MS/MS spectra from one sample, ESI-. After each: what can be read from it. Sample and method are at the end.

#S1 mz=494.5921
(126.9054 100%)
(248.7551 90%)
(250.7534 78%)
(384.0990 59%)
Likely inorganic or metal-containing ion. A better scan would help confirm this. Confidence 0.78. Eluted at 318 s.

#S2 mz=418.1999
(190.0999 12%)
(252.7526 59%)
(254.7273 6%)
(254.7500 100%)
Composition C22H24N7O2-; not identified further. A better scan would help confirm this. Much of the strong signal is not assigned to this ion. The spectrum may be mixed. Eluted at 319 s.

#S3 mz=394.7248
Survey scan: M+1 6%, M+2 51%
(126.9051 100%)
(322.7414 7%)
Likely inorganic or metal-containing ion. Confidence 0.80. Eluted at 321 s.

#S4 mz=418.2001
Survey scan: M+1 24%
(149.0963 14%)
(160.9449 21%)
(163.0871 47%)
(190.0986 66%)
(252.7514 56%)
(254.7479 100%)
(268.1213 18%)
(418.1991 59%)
Composition C22H24N7O2-; not identified further. A better scan would help confirm this. Eluted at 321 s.

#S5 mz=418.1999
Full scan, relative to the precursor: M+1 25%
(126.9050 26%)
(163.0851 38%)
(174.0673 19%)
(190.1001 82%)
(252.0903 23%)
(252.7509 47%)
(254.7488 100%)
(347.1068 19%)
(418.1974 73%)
Ion formula probably C22H24N7O2-. A better scan would help confirm this. Eluted at 324 s.

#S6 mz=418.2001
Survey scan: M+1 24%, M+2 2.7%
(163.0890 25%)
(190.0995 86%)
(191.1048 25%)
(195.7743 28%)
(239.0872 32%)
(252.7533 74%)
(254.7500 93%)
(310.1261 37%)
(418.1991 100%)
Ion formula probably C22H24N7O2-. A better scan would help confirm this. Eluted at 325 s.

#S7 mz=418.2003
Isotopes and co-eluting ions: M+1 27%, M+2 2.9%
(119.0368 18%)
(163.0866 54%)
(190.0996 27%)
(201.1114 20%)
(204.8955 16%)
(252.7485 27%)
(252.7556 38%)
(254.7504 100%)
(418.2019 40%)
Ion formula probably C22H24N7O2-. A better scan would help confirm this. Much of the strong signal is not assigned to this ion. Eluted at 327 s.

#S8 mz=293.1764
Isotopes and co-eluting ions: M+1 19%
(126.9061 16%)
(192.1175 10%)
(209.0838 9%)
(220.1474 100%) [C14H20O2-•]
(221.1542 92%) [C14H21O2-]
(222.1586 23%)
(236.1074 53%)
(237.1079 10%)
Composition C17H25O4-; not identified further. A better scan would help confirm this. Confidence 0.97. Eluted at 328 s.

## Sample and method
Source: Asparagopsis taxiformis
Instrument: Bruker timsTOF
Time: Summer
Extract: crude extract
Sampling year: 2021
Material: gametophyte thalli
Run details: chromatography: Reversed phase; Phenomenex Kinetex C18 (50 x 2.1mm,1.7um); sample source: sample
Dataset: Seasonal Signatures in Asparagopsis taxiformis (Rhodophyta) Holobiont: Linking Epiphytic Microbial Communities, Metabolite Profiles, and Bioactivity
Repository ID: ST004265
